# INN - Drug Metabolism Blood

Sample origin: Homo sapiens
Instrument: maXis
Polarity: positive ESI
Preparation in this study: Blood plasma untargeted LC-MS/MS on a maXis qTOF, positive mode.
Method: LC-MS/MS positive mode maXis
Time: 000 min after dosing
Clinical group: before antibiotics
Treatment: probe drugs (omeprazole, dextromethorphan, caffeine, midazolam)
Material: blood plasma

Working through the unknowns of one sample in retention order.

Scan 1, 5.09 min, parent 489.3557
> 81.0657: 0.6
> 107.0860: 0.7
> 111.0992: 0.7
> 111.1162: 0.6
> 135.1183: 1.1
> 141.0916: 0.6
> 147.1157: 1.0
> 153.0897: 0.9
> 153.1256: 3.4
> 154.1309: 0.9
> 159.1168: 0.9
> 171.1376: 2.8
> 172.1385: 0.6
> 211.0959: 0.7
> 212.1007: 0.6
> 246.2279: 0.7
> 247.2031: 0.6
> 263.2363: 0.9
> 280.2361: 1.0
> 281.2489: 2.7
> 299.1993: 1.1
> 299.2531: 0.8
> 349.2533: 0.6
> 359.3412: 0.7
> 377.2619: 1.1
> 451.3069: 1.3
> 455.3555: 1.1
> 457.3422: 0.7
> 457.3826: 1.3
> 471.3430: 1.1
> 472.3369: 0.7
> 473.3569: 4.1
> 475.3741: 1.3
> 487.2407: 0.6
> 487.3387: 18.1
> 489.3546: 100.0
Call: The ion is C30H49O5+. A better scan would help confirm this.

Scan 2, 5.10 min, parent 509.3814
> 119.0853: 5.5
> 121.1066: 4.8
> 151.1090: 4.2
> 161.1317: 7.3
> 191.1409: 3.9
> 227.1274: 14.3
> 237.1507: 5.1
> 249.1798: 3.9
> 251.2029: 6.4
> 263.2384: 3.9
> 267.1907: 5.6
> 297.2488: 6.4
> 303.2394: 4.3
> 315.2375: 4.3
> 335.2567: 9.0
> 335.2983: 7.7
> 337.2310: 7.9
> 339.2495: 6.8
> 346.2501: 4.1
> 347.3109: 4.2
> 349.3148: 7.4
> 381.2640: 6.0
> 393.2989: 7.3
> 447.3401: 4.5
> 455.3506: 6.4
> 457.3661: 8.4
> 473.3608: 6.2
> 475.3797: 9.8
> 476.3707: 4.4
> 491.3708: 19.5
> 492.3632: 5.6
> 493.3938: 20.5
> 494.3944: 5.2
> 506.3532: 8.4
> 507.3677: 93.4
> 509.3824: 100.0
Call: Ion formula probably C28H54NaO6+. This ion alone may not settle the call.

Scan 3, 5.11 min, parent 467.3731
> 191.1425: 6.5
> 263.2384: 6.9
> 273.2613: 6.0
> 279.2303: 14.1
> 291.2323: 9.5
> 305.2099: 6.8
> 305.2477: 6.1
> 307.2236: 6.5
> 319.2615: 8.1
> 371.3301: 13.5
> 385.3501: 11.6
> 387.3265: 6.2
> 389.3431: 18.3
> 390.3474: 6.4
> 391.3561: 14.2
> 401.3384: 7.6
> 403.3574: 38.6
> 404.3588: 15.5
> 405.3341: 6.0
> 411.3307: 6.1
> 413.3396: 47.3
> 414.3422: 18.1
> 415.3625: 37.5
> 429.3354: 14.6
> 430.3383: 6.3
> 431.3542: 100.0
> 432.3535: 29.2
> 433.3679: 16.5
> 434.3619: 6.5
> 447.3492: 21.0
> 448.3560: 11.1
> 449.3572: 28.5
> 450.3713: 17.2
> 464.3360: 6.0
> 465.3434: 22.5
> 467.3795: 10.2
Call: Ion formula probably C28H51O5+.

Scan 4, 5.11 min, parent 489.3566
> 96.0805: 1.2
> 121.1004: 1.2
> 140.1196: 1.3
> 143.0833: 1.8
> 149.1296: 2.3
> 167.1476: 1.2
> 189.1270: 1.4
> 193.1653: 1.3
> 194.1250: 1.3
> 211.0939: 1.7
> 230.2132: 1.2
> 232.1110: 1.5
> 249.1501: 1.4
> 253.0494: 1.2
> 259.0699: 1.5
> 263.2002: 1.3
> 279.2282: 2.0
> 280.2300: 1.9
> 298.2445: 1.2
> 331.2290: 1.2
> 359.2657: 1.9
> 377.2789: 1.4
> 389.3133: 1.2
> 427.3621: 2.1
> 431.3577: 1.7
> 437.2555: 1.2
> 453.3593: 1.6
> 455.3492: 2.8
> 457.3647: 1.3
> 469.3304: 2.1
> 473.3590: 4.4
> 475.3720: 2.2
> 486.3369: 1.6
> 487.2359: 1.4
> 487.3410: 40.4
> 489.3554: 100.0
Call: Ion formula probably C28H50NaO5+. This ion alone may not settle the call.

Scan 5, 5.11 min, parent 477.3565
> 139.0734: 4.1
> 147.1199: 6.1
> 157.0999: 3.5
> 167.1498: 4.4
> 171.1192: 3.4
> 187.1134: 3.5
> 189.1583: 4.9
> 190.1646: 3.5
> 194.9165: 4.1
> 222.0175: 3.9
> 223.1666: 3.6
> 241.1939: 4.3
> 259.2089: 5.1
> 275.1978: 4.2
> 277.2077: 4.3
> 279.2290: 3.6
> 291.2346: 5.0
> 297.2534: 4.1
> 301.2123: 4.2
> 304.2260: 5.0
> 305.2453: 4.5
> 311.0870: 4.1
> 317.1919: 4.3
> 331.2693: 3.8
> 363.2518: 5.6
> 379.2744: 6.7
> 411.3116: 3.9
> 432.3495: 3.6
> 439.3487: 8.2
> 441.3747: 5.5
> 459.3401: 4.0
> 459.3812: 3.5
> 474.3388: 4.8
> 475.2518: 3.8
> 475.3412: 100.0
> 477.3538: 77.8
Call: Ion formula probably C29H49O5+.

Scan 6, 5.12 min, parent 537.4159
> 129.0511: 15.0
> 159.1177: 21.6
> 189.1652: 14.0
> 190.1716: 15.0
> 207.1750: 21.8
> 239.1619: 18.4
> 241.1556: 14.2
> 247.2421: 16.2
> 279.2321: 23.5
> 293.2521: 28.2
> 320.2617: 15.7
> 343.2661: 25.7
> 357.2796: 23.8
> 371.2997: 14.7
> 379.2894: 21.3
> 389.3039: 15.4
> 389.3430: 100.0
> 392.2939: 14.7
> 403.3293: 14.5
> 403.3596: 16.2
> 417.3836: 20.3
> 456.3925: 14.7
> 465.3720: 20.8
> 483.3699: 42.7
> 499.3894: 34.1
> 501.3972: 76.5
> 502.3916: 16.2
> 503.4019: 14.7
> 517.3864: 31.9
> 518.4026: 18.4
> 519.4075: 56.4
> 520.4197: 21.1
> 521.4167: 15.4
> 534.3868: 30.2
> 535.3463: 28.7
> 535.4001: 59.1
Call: Ion formula probably C32H57O6+. A better scan would help confirm this.

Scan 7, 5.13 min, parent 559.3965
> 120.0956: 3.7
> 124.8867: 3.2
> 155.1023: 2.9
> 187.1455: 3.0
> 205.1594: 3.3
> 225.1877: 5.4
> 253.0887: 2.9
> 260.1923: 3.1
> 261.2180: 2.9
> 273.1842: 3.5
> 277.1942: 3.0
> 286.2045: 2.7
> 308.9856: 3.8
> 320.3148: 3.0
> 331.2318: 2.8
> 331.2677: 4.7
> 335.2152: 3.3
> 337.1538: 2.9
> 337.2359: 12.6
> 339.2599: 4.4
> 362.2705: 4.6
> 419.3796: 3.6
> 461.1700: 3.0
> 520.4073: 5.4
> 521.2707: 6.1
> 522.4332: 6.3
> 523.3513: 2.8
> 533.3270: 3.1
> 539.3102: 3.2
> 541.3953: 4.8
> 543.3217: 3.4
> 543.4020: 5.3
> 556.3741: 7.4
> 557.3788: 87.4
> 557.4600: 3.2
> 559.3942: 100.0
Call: Ion formula probably C32H56NaO6+. This ion alone may not settle the call.

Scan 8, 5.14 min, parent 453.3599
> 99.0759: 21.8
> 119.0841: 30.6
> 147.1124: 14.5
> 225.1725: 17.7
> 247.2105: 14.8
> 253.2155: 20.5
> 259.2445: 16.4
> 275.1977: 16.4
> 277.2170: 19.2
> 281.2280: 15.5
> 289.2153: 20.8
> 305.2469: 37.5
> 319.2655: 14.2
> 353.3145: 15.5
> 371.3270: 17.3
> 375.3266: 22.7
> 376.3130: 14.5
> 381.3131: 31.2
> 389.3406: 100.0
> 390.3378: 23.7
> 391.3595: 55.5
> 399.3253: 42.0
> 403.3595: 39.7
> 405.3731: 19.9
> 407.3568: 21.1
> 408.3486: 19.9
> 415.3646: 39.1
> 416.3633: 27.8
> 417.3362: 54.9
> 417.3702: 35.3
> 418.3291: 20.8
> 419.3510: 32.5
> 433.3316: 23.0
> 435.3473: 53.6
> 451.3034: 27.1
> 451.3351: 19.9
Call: Ion formula probably C27H49O5+. A better scan would help confirm this.

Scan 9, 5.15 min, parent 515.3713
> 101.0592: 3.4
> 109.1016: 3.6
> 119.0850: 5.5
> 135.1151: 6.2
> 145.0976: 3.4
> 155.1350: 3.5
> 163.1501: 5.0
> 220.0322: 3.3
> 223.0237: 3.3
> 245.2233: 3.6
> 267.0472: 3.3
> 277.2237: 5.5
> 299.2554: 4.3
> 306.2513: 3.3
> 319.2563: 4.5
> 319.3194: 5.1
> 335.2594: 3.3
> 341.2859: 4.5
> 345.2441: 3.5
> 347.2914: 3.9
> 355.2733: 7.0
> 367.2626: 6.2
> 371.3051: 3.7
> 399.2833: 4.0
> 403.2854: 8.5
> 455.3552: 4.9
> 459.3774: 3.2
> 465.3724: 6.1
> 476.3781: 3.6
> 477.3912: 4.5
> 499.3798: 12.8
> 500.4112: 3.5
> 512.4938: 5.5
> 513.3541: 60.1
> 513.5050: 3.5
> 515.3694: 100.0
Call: Ion formula probably C30H52NaO5+. This ion alone may not settle the call.

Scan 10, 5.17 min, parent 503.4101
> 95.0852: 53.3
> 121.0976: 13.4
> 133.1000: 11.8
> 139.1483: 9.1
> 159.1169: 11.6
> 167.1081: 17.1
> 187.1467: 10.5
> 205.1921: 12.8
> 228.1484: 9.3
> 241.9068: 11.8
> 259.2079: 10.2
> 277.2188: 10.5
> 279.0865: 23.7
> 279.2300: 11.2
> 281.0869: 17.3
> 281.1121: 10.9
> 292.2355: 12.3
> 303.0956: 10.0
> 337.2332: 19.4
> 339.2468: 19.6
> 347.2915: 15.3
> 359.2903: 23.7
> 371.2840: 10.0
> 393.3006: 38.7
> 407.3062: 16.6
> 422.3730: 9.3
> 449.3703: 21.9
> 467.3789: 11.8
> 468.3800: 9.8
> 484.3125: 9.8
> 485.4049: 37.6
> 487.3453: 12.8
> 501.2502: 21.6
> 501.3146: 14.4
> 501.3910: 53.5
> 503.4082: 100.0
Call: Ion formula probably C32H55O4+.

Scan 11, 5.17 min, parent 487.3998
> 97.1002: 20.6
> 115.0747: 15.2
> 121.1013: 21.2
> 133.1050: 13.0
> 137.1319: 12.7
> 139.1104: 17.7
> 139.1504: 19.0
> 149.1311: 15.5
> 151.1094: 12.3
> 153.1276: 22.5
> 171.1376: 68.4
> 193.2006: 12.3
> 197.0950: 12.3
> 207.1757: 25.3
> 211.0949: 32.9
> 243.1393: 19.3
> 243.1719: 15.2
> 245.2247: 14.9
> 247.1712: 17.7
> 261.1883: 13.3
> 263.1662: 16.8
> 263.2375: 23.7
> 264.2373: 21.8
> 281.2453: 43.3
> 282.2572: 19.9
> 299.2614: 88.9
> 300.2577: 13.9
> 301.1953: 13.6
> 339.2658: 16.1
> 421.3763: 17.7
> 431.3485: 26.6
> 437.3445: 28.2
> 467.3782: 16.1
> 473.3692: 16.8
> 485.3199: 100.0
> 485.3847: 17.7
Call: The ion is C28H55O6+. A better scan would help confirm this.

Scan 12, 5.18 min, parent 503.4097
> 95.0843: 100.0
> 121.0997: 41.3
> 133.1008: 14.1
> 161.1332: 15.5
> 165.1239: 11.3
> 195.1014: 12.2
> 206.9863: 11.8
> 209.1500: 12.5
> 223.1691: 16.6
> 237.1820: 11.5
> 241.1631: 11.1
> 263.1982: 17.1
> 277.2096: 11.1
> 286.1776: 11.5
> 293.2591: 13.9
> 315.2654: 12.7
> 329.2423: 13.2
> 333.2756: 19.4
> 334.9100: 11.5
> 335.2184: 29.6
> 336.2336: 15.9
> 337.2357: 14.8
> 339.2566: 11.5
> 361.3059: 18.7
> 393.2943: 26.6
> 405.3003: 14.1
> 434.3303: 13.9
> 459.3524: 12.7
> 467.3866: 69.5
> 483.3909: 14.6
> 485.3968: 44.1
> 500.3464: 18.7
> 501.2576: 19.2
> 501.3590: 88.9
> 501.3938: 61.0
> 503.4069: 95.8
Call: The ion is C32H55O4+.

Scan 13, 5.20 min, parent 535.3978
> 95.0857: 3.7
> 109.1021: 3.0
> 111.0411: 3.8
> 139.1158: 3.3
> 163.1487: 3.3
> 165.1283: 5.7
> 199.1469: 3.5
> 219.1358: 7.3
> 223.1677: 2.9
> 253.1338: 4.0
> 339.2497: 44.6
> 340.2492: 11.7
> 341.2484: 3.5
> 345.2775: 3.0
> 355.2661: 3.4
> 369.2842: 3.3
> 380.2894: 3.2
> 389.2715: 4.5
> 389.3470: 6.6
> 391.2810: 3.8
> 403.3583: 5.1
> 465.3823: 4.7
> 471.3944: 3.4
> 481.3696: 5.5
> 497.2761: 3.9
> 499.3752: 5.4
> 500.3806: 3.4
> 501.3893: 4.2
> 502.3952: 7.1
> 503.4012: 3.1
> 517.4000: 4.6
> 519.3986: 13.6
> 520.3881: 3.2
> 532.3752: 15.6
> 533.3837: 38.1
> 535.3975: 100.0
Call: Ion formula probably C32H55O6+. A better scan would help confirm this.

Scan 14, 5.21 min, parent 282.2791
> 81.0691: 3.2 <C6H9+>
> 83.0851: 5.8 <C6H11+>
> 85.1002: 3.6 <C6H13+>
> 86.0643: 2.0
> 95.0846: 2.5 <C7H11+>
> 97.0627: 2.5
> 97.1007: 7.8 <C7H13+>
> 100.0762: 1.9 <C5H10NO+>
> 107.0850: 2.6 <C8H11+>
> 109.0993: 4.3
> 111.0794: 3.9 <C7H11O+>
> 111.1157: 4.0 <C8H15+>
> 114.0895: 4.7
> 121.0975: 4.8
> 123.1171: 4.8 <C9H15+>
> 128.1074: 5.0 <C7H14NO+>
> 135.1165: 7.0 <C10H15+>
> 137.1307: 3.0
> 139.1122: 3.9 <C9H15O+>
> 142.1232: 4.2
> 149.1318: 5.3 <C11H17+>
> 151.1502: 1.9
> 153.1308: 2.1
> 163.1476: 2.3
> 167.1422: 4.0 <C11H19O+>
> 170.1521: 2.1
> 177.1651: 3.1
> 184.1684: 2.3 <C11H22NO+ (C7H14 lost)>
> 191.1788: 2.3
> 209.1887: 2.8 <C14H25O+ (C4H11N lost)>
> 212.2006: 2.8 <C13H26NO+ (C5H10 lost)>
> 247.2407: 14.5 <C18H31+ (H2O + NH3 lost)>
> 263.2362: 2.4
> 265.2518: 19.7 <C18H33O+ (NH3 lost)>
> 266.2529: 3.4
> 282.2797: 100.0 <precursor>
Call: A weak lead: FA 18:1 amide, C18H35NO, [M+H]+. (p = 0.52)

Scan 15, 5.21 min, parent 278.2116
> 81.0685: 3.4
> 83.0846: 2.6 <C6H11+>
> 106.0731: 1.9
> 109.1009: 2.8 <C8H13+>
> 117.0714: 1.6
> 122.0998: 4.1
> 123.1152: 2.3
> 127.1072: 2.0
> 133.0977: 1.5
> 138.1373: 1.7
> 139.1114: 2.0 <C9H15O+>
> 147.0745: 2.0
> 150.0543: 1.5 <C8H8NO2+>
> 151.0648: 19.1
> 155.1443: 2.4
> 166.0855: 36.5 <C9H12NO2+ (piece *OC(=O)c1ccc(N(C)C)cc1)>
> 167.0804: 2.1
> 177.1234: 2.9
> 189.0140: 1.7
> 191.1403: 1.3
> 204.8031: 1.7
> 214.2428: 3.2
> 229.0564: 1.0
> 256.1530: 2.8
> 259.1188: 2.1
> 263.2460: 1.9
> 275.1474: 1.3
> 278.2119: 100.0 <precursor>
Call: [M+H]+ of C17H27NO2, probably 2-Ethylhexyl 4-(dimethylamino)benzoate, CCCCC(CC)COC(=O)c1ccc(N(C)C)cc1. Class: Benzene and substituted derivatives. A better scan would help confirm this. (p = 0.90).
Possible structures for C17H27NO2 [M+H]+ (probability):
2-Ethylhexyl 4-(dimethylamino)benzoate, CCCCC(CC)COC(=O)c1ccc(N(C)C)cc1 (0.90)
something else (0.10)

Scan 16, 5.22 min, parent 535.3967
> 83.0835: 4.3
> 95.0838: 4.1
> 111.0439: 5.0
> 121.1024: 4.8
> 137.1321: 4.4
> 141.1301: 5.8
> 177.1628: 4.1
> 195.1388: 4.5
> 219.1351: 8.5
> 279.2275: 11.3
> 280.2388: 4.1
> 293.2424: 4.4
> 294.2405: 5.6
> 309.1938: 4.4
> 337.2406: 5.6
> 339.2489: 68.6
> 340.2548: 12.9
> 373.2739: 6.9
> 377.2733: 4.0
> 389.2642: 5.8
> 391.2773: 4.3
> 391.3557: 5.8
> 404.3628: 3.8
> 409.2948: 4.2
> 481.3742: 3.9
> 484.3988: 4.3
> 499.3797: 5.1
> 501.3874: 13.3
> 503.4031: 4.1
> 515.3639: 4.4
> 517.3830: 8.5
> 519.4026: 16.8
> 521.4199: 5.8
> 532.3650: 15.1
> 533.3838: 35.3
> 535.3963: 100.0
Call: Ion formula probably C30H56NaO6+.
